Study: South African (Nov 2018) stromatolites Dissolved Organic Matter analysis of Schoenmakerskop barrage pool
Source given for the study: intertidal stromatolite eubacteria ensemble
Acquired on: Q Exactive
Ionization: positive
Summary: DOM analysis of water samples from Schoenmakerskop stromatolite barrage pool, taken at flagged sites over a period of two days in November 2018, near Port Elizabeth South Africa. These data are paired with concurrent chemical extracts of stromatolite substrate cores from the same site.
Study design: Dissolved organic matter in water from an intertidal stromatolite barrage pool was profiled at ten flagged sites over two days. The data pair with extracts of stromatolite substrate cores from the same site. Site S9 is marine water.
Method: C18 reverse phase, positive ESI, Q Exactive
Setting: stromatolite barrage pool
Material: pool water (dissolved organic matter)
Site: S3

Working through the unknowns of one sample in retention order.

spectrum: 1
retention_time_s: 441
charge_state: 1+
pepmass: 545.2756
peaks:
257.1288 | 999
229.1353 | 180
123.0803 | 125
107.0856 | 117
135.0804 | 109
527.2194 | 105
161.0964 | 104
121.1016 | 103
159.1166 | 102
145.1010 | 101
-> By mass alone: 159.1166 C12H15+, 145.1010 C11H13+, 135.0804 C9H11O+, 123.0803 C8H11O+, 107.0856 C8H11+.

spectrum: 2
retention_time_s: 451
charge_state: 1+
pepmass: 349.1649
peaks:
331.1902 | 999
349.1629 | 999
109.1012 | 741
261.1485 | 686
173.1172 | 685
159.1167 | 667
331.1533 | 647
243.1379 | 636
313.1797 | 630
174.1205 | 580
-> Tentative composition C19H25O6+.
Annotated peaks: 349.1629 = C19H25O6+ precursor | 331.1533 = C19H23O5+ loss of H2O | 261.1485 = C16H21O3+ loss of C3H4O3 | 243.1379 = C16H19O2+ loss of C3H6O4 | 173.1172 = C9H17O3+ loss of C10H8O3 | 159.1167 = C12H15+ loss of C7H10O6 | 109.1012 = C8H13+

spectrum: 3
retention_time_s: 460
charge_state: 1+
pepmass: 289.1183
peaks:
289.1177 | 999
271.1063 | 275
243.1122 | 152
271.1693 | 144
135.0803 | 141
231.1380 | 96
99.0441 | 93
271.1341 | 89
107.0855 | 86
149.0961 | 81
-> C15H17N2O4+; most likely C15H16N2O4 as [M+H]+. No structure assigned.
Annotated peaks: 289.1177 = C15H17N2O4+ precursor | 243.1122 = C14H15N2O2+ loss of CH2O2 | 149.0961 = C10H13O+ loss of C5H4N2O3 | 135.0803 = C9H11O+ loss of C6H6N2O3 | 107.0855 = C8H11+ loss of C7H6N2O4 | 99.0441 = C5H7O2+ loss of C10H10N2O2
Chance of each structure for C15H16N2O4 [M+H]+: Apaziquone, Cn1c(C=CCO)c(CO)c2c1C(=O)C=C(N1CC1)C2=O: 34% | other: 66%

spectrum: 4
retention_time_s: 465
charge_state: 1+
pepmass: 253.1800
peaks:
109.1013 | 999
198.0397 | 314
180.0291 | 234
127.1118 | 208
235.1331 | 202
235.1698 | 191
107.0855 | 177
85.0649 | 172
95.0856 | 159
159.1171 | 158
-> C15H25O3+; most likely C15H24O3 as [M+H]+. No structure assigned.
Annotated peaks: 235.1698 = C15H23O2+ loss of H2O | 159.1171 = C12H15+ loss of C3H10O3 | 127.1118 = C8H15O+ loss of C7H10O2 | 109.1013 = C8H13+ loss of C7H12O3 | 107.0855 = C8H11+ loss of C7H14O3 | 95.0856 = C7H11+ loss of C8H14O3 | 85.0649 = C5H9O+ loss of C10H16O2

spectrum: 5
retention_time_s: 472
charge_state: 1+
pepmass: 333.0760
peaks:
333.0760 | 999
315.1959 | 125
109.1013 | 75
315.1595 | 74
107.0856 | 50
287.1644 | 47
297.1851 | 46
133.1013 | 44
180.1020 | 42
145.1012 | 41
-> By mass alone: 109.1013 C8H13+, 107.0856 C8H11+.

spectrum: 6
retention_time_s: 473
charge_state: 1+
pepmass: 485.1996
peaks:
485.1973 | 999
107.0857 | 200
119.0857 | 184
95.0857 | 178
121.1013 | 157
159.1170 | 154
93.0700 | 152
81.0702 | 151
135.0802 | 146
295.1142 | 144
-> C21H34NaO11+; most likely C21H34O11 as [M+Na]+. No structure assigned. Likely class: Carboxylic acids and derivatives. This scan alone may not settle the call.
Annotated peaks: 485.1973 = C21H34NaO11+ precursor | 295.1142 = C13H20NaO6+ loss of C8H14O5 | 159.1170 = C12H15+ | 135.0802 = C9H11O+ | 119.0857 = C9H11+ | 107.0857 = C8H11+ | 95.0857 = C7H11+ | 93.0700 = C7H9+ | 81.0702 = C6H9+
Chance of each structure for C21H34O11 [M+Na]+: COC(=O)CC(C)OC(=O)CC(C)OC(=O)CC(C)OC(=O)CC(C)OC(=O)CC(C)O (in silico): 21% | other: 79%

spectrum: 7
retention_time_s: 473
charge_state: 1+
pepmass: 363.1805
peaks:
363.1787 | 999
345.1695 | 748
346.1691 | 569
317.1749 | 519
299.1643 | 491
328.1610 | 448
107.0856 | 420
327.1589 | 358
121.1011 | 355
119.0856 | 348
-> C20H27O6+; most likely C20H26O6 as [M+H]+. No structure assigned.
Annotated peaks: 363.1787 = C20H27O6+ precursor | 345.1695 = C20H25O5+ loss of H2O | 327.1589 = C20H23O4+ loss of 2 H2O | 317.1749 = C19H25O4+ loss of CH2O2 | 299.1643 = C19H23O3+ loss of CH2O2 + H2O | 119.0856 = C9H11+ | 107.0856 = C8H11+

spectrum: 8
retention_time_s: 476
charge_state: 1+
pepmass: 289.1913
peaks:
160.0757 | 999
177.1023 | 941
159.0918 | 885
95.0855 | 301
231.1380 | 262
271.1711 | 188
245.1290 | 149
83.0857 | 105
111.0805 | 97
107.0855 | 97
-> Ranked ion formulas (unconfirmed): C17H25N2O2+ 0.56. The first would be C17H24N2O2 as [M+H]+. Under C17H25N2O2+: peaks explained: 245.1290 C14H17N2O2+, 231.1380 C15H19O2+, 177.1023 C10H13N2O+, 160.0757 C10H10NO+, 159.0918 C10H11N2+, 111.0805 C7H11O+, 107.0855 C8H11+, 95.0855 C7H11+, 83.0857 C6H11+.

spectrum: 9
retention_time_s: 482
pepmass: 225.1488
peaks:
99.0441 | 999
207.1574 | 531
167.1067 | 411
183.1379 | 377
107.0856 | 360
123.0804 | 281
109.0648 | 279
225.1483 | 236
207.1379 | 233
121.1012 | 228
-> C13H21O3+; most likely C13H20O3 as [M+H]+. No structure assigned.
Annotated peaks: 225.1483 = C13H21O3+ precursor | 207.1379 = C13H19O2+ loss of H2O | 183.1379 = C11H19O2+ loss of C2H2O | 167.1067 = C10H15O2+ loss of C3H6O | 123.0804 = C8H11O+ loss of C5H10O2 | 109.0648 = C7H9O+ loss of C6H12O2 | 107.0856 = C8H11+ loss of C5H10O3 | 99.0441 = C5H7O2+ loss of C8H14O

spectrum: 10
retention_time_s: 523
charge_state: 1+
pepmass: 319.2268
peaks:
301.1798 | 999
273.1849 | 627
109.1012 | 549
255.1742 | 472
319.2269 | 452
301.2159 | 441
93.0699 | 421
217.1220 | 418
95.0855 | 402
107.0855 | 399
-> C20H31O3+; most likely C20H30O3 as [M+H]+. No structure assigned.
Annotated peaks: 319.2269 = C20H31O3+ precursor | 301.2159 = C20H29O2+ loss of H2O | 273.1849 = C18H25O2+ loss of C2H6O | 255.1742 = C18H23O+ loss of C2H8O2 | 217.1220 = C14H17O2+ loss of C6H14O | 109.1012 = C8H13+ | 107.0855 = C8H11+ | 95.0855 = C7H11+ | 93.0699 = C7H9+

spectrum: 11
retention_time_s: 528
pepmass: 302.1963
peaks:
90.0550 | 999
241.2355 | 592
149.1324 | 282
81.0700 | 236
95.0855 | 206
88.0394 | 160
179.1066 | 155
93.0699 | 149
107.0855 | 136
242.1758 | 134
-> C15H28NO5+; most likely C15H27NO5 as [M+H]+. No structure assigned. Likely class: Carboxylic acids and derivatives.
Annotated peaks: 242.1758 = C13H24NO3+ loss of C2H4O2 | 149.1324 = C11H17+ loss of C4H11NO5 | 107.0855 = C8H11+ loss of C7H17NO5 | 95.0855 = C7H11+ | 93.0699 = C7H9+ | 90.0550 = C3H8NO2+ | 88.0394 = C3H6NO2+ | 81.0700 = C6H9+

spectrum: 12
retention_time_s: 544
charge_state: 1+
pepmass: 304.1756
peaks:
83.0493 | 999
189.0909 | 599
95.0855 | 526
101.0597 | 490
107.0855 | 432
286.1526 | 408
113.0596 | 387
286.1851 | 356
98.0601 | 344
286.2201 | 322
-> Tentative composition C14H26NO6+.
Annotated peaks: 189.0909 = C12H13O2+ loss of C2H13NO4 | 113.0596 = C6H9O2+ loss of C8H17NO4 | 107.0855 = C8H11+ loss of C6H15NO6 | 101.0597 = C5H9O2+ | 95.0855 = C7H11+ | 83.0493 = C5H7O+

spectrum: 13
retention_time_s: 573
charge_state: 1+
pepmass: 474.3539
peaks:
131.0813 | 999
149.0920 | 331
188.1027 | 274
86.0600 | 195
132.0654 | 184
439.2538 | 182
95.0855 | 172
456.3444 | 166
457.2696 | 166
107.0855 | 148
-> Tentative composition C24H48N3O6+.
Annotated peaks: 456.3444 = C24H46N3O5+ loss of H2O | 188.1027 = C7H14N3O3+ | 149.0920 = C5H13N2O3+ | 132.0654 = C5H10NO3+ | 131.0813 = C5H11N2O2+ | 107.0855 = C8H11+ | 95.0855 = C7H11+ | 86.0600 = C4H8NO+

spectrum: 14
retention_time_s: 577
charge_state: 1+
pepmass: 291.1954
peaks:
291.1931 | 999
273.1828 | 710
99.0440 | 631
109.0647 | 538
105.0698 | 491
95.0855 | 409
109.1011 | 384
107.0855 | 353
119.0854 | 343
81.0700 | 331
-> By mass alone: 119.0854 C9H11+, 109.1011 C8H13+, 109.0647 C7H9O+, 107.0855 C8H11+, 105.0698 C8H9+, 99.0440 C5H7O2+, 95.0855 C7H11+, 81.0700 C6H9+.

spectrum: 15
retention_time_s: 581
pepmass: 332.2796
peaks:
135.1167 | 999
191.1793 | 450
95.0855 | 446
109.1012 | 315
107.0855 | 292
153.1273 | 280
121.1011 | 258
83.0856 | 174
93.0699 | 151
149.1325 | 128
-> C18H38NO4+; most likely C18H34O4 as [M+NH4]+. No structure assigned.
Annotated peaks: 153.1273 = C10H17O+ loss of C8H21NO3 | 149.1325 = C11H17+ loss of C7H21NO4 | 135.1167 = C10H15+ loss of C8H23NO4 | 109.1012 = C8H13+ | 107.0855 = C8H11+ | 95.0855 = C7H11+ | 93.0699 = C7H9+ | 83.0856 = C6H11+
Chance of each structure for C18H34O4 [M+NH4]+: CC(C)CC(C)(C#CC(C)(CC(C)C)OCCO)OCCO: 29% | other: 71%
